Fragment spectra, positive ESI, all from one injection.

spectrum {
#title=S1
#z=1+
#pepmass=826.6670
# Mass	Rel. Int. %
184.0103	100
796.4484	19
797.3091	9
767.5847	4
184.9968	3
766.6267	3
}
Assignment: Best ion formula, uncertain: C48H93NO7P+. This scan alone may not settle the call. Much of the strong signal is not assigned to this ion. RT 1393 s.

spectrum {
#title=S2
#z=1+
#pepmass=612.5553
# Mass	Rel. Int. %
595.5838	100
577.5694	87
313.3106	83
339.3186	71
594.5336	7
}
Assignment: Best ion formula, uncertain: C37H74NO5+. This scan alone may not settle the call. Much of the strong signal is not assigned to this ion. RT 1402 s.

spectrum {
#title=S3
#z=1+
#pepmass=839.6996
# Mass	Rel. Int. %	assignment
184.0520	100
779.6812	46	C47H92N2O4P+ (loss of C2H4O2)
780.6251	32	C46H87NO6P+ (loss of C3H9N)
821.7172	25
810.0472	12
778.7009	10
810.6675	8
}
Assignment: Probably SM 44:3;O2, C49H95N2O6P, as [M+H]+. This scan alone may not settle the call. RT 1409 s.

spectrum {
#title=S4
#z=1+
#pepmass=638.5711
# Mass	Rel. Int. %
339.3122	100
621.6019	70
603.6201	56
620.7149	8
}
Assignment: Best ion formula, uncertain: C39H76NO5+. This scan alone may not settle the call. Much of the strong signal is not assigned to this ion. RT 1406 s.

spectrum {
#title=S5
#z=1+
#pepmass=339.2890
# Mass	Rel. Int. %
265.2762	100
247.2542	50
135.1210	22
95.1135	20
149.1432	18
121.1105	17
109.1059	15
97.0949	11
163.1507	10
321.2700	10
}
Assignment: Best ion formula, uncertain: C21H39O3+. This scan alone may not settle the call. RT 1407 s.

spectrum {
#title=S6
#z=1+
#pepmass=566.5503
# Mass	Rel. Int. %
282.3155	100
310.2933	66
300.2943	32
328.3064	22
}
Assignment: Composition C36H72NO3+; not identified further. This scan alone may not settle the call. Much of the strong signal is not assigned to this ion. RT 1414 s.

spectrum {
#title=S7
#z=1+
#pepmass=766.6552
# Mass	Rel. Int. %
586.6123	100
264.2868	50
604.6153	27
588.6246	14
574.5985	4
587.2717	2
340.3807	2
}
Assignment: Composition C46H88NO7+; not identified further. This scan alone may not settle the call. RT 1417 s.

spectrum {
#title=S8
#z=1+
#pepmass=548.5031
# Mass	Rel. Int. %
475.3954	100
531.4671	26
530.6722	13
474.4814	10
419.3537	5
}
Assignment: Composition C35H66NO3+; not identified further. This scan alone may not settle the call. Much of the strong signal is not assigned to this ion. RT 1411 s.

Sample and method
MS platform: LTQ Velos ETD
Study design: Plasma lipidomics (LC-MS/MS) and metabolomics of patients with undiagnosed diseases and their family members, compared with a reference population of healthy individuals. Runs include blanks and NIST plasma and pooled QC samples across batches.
Method: LC-MS/MS lipidomics, positive mode
Run type: pooled QC
Data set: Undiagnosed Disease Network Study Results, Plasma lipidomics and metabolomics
